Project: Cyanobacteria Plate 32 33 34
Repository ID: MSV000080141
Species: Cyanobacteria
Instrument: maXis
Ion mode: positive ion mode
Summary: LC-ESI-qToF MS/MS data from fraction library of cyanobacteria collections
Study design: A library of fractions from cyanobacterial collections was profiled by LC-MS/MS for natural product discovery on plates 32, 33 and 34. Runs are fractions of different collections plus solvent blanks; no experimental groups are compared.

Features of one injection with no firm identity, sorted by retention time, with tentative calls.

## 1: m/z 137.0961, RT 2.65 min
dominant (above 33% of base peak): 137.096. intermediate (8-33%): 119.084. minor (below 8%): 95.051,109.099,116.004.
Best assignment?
Composition C9H13O+; not identified further. This ion alone may not settle the call.

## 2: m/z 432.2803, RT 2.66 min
dominant (above 33% of base peak): 133.086 [C6H13O3+ (piece *CCOCCOCCO)],177.112 [C8H17O4+ (piece *CCOCCOCCOCCO)],415.253 [C18H39O10+],416.262. intermediate (8-33%): 221.137 [C10H21O5+ (piece *CCOCCOCCOCCOCCO)],265.167,327.197,432.280 [precursor]. minor (below 8%): 134.087,135.086,371.223,417.252.
Which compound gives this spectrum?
Likely Nonaethylene glycol, OCCOCCOCCOCCOCCOCCOCCOCCOCCO (C18H38O10, [M+NH4]+). Class: Organooxygen compounds.
Ranked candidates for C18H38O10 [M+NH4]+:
- Nonaethylene glycol, OCCOCCOCCOCCOCCOCCOCCOCCOCCO, p=0.86
- not listed, p=0.14

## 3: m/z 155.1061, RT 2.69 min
dominant (above 33% of base peak): 137.096 [C9H13O+]. intermediate (8-33%): 93.069 [C7H9+],109.063,138.099. minor (below 8%): 146.007.
What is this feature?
Ion C9H15O2+, likely [M+H]+ of C9H14O2; structure open.
Ranked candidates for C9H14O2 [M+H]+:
- Levodione, CC1CC(=O)CC(C)(C)C1=O, p=0.08
- 3-prop-1-en-2-ylcyclohex-3-ene-1,2-diol, C=C(C)C1=CCCC(O)C1O, p=0.03
- not listed, p=0.89
